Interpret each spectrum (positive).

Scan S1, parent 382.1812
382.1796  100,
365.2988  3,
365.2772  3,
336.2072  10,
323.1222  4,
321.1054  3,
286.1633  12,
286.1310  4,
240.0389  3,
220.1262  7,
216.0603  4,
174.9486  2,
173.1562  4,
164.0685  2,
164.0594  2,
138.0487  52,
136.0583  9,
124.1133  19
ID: Neutral losses: C6H10O5 to 220.1262. Fragments with one fitting formula: 124.1133 C8H14N+. No confident formula. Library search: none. It comes off at 19.3 min.

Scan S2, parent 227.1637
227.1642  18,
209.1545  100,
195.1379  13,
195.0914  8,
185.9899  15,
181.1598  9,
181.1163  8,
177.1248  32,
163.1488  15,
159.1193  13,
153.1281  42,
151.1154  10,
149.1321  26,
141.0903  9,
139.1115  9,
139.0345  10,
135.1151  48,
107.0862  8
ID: Tentatively Methyl dihydrojasmonate, CCCCCC1C(=O)CCC1CC(=O)OC (C13H22O3, [M+H]+). It comes off at 18.3 min.
Possible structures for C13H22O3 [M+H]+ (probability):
Methyl dihydrojasmonate, CCCCCC1C(=O)CCC1CC(=O)OC, p=63%
CCCCC1OC2CC(CC(=O)OC)C1C2, p=5%
none of these, p=32%
Annotated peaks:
227.1642 C13H23O3+ (precursor)
209.1545 C13H21O2+ (loss of H2O)
195.1379 C12H19O2+ (loss of CH4O)
181.1598 C12H21O+ (loss of CH2O2)
163.1488 C12H19+ (loss of CH2O2 + H2O)
153.1281 C10H17O+ (loss of C3H6O2)
149.1321 C11H17+ (loss of C2H6O3)
141.0903 C8H13O2+ (loss of C5H10O)
139.1115 C9H15O+ (loss of C4H8O2)
107.0862 C8H11+

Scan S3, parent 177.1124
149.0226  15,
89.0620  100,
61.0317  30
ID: Best ion formula, uncertain: C8H17O4+. This spectrum alone may not be enough to confirm it. Some main peaks are unassigned, so the spectrum may be mixed. It comes off at 18.4 min.

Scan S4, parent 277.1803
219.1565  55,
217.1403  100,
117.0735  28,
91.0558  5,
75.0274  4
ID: Best ion formula, uncertain: C17H25O3+. This spectrum alone may not be enough to confirm it. Some main peaks are unassigned, so the spectrum may be mixed. It comes off at 19.4 min.

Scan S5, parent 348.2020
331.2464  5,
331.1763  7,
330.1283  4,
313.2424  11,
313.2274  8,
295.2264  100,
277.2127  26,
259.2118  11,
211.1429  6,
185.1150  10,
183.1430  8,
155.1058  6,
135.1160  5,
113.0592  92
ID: Best ion formula, uncertain: C16H30NO7+. Some main peaks are unassigned, so the spectrum may be mixed. It comes off at 18.2 min.

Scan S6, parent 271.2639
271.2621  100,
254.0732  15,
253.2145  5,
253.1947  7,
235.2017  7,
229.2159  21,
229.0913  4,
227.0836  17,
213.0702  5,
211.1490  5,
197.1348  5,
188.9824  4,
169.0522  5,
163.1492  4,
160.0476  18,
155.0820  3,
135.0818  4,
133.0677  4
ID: Best ion formula, uncertain: C17H35O2+. It comes off at 19.4 min.

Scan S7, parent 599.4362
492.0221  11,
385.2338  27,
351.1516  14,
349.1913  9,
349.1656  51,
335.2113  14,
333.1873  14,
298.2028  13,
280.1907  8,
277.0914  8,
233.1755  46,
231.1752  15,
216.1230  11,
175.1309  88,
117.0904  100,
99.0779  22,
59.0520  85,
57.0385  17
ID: Tentatively PPG (10), CC(O)COC(C)COC(C)COC(C)COC(C)COC(C)COC(C)COC(C)COC(C)COC(C)CO (C30H62O11, [M+H]+). It comes off at 18.5 min.

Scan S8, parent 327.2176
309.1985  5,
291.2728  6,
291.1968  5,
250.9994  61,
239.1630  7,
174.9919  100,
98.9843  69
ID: Best ion formula, uncertain: C18H31O5+. This spectrum alone may not be enough to confirm it. Some main peaks are unassigned, so the spectrum may be mixed. It comes off at 19.2 min.

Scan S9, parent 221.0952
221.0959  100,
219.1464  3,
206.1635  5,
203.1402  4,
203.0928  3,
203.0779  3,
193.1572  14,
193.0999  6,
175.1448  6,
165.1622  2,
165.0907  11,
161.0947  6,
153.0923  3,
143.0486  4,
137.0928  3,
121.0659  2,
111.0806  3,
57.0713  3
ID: Neutral losses: CO to 193.0999, C6H6 to 143.0486. Fragments with one fitting formula: 121.0659 C8H9O+. No confident formula. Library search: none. It comes off at 20.1 min.

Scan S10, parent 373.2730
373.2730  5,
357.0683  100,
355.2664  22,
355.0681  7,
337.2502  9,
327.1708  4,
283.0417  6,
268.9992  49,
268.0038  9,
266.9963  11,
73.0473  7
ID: Best ion formula, uncertain: C24H37O3+. Some main peaks are unassigned, so the spectrum may be mixed. It comes off at 19.8 min.

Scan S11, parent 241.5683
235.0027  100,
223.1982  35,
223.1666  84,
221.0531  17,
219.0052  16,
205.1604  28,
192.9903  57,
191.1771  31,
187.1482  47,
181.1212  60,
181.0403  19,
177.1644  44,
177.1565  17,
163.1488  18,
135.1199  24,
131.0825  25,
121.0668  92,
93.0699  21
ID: No confident formula. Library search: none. It comes off at 18.7 min.

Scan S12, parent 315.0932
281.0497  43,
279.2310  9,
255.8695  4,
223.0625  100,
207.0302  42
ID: No confident formula. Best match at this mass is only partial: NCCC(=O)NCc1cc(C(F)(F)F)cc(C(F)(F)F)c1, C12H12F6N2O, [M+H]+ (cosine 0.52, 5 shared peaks). It comes off at 19.5 min.

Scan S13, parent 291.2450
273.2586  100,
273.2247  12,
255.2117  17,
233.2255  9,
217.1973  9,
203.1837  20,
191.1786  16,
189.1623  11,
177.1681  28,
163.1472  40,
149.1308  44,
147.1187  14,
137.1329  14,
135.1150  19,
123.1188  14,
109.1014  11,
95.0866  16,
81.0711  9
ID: Fragments with one fitting formula: 137.1329 C10H17+, 109.1014 C8H13+, 95.0866 C7H11+, 81.0711 C6H9+. No confident formula. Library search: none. It comes off at 19.2 min.

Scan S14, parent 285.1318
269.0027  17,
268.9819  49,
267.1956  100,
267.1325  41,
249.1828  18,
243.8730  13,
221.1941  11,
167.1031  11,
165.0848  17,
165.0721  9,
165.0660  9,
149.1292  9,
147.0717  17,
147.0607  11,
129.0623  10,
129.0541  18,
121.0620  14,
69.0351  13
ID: No confident formula. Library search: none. It comes off at 18.8 min.

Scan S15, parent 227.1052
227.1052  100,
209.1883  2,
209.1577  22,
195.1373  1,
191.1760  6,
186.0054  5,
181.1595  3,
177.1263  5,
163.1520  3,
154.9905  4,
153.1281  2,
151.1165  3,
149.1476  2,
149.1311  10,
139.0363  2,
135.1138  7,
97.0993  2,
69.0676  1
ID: The ion is C13H16NaO2+. This ion alone may not settle the call. It comes off at 18.5 min.

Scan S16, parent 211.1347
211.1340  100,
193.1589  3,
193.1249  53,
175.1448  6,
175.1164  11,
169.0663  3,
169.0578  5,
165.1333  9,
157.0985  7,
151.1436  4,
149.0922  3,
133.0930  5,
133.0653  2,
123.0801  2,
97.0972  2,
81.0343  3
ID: Ion C12H19O3+, likely [M+H]+ of C12H18O3; structure open. It comes off at 19.1 min.

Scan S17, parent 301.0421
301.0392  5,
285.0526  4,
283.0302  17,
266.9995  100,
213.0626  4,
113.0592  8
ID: Reads as siloxane background ion. It comes off at 18.9 min.

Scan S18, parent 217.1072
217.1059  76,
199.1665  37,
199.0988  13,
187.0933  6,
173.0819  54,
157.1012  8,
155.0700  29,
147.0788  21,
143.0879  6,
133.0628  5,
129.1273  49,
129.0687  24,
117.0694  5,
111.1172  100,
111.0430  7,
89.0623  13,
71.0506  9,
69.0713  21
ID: Best ion formula, uncertain: C10H17O5+. This spectrum alone may not be enough to confirm it. It comes off at 18.4 min.
Possible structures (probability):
Lactone G (AA-DEG), O=C1CCCCC(=O)OCCOCCO1 as [M+H]+, p=23%
bis(2-hydroxyethyl) hexanedioate, O=C(CCCCC(=O)OCCO)OCCO as [M+H-H2O]+, p=7%
6-[2-(2-hydroxyethoxy)ethoxy]-6-oxohexanoic acid, O=C(O)CCCCC(=O)OCCOCCO as [M+H-H2O]+, p=3%
none of these, p=67%
Annotated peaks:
217.1059 C10H17O5+ (precursor)
173.0819 C8H13O4+ (loss of C2H4O)
155.0700 C8H11O3+ (loss of C2H6O2)
129.1273 C8H17O+ (loss of C2O4)
117.0694 C9H9+
111.1172 C8H15+

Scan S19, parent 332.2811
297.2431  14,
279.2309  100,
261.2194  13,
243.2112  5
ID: Best ion formula, uncertain: C18H38NO4+. This ion alone may not settle the call. It comes off at 19.1 min.
Annotated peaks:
297.2431 C18H33O3+ (loss of H2O + NH3)
279.2309 C18H31O2+ (loss of 2 H2O + NH3)
243.2112 C18H27+ (loss of H11NO4)

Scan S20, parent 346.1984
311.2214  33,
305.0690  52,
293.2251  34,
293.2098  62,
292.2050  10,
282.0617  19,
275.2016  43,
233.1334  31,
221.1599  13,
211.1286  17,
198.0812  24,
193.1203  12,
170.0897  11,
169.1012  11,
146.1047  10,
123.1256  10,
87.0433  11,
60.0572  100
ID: Fragments with one fitting formula: 87.0433 C4H7O2+. No confident formula. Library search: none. It comes off at 18.2 min.

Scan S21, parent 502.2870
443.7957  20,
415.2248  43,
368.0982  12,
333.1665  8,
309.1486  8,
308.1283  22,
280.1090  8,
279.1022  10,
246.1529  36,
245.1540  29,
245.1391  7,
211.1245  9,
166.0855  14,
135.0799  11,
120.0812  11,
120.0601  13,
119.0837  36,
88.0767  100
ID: Fragments with one fitting formula: 120.0812 C8H10N+, 88.0767 C4H10NO+. No confident formula. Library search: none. It comes off at 20.0 min.

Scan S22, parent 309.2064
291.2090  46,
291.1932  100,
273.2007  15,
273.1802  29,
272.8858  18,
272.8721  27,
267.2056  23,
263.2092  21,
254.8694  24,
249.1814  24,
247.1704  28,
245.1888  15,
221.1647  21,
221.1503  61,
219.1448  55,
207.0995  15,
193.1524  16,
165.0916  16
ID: Neutral losses: CH2O2 + H2O to 245.1888. No confident formula. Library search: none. It comes off at 19.6 min.

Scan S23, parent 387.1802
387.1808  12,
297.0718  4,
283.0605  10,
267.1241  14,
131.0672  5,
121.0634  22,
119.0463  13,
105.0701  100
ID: Ion C22H27O6+, likely [M+H]+ of C22H26O6; structure open. A better scan would help confirm this. It comes off at 19.9 min.
Possible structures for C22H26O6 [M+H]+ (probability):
Cc1ccc(C2OC3COC(c4ccc(C)cc4)OC3C(C(O)CO)O2)cc1, p=46%
Cc1ccc(C2OCC(C3OC(c4ccc(C)cc4)OC3C(O)CO)O2)cc1, p=5%
Cc1ccc(C2OCC(C(O)C(O)C3COC(c4ccc(C)cc4)O3)O2)cc1, p=3%
none of these, p=46%
Annotated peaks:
387.1808 C22H27O6+ (precursor)
267.1241 C14H19O5+
105.0701 C8H9+

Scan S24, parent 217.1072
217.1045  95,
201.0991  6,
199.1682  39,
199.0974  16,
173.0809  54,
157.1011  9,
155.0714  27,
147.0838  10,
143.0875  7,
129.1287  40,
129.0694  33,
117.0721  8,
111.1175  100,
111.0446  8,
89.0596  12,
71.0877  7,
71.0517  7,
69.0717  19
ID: Best ion formula, uncertain: C10H17O5+. This spectrum alone may not be enough to confirm it. It comes off at 19.2 min.
Possible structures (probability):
Lactone G (AA-DEG), O=C1CCCCC(=O)OCCOCCO1 as [M+H]+, p=23%
bis(2-hydroxyethyl) hexanedioate, O=C(CCCCC(=O)OCCO)OCCO as [M+H-H2O]+, p=7%
6-[2-(2-hydroxyethoxy)ethoxy]-6-oxohexanoic acid, O=C(O)CCCCC(=O)OCCOCCO as [M+H-H2O]+, p=3%
none of these, p=67%
Annotated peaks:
199.0974 C10H15O4+ (loss of H2O)
173.0809 C8H13O4+ (loss of C2H4O)
155.0714 C8H11O3+ (loss of C2H6O2)
129.1287 C8H17O+ (loss of C2O4)
111.1175 C8H15+
111.0446 C6H7O2+
89.0596 C4H9O2+

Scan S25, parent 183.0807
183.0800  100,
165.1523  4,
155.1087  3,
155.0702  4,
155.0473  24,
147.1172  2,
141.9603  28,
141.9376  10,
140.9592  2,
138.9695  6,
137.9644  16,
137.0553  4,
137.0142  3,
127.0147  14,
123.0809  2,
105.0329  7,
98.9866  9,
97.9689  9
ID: Best ion formula, uncertain: C13H11O+. This spectrum alone may not be enough to confirm it. It comes off at 19.0 min.

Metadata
Organism or sample type: Aspergillus sydowii
Instrument: TripleTOF 5600
Preparation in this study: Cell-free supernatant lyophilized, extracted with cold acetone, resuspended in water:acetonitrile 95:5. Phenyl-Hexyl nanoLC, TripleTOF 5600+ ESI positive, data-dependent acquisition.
Treatment: 5.13 M NaCl
Material: culture supernatant
Strain: EXF-12860
Time: 4 days
Method: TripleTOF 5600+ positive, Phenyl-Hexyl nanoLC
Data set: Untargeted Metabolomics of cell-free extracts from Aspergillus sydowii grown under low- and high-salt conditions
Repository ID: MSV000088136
